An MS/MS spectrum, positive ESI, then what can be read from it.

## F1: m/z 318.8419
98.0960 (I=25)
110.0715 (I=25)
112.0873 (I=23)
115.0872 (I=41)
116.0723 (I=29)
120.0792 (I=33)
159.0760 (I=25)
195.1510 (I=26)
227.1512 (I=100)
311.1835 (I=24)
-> Small ions: 115.0872 C5H11N2O+, 98.0960 C6H12N+. No confident formula. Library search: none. Observed at 166 s.

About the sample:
Source: Pseudomonas aeruginosa
Acquired on: maXis
Sample: strain: PACF08; treatment: no bicarbonate (control)
Data set: Bicarbonate and Pseudomonas 3D
Keywords: 3D Microbial culture
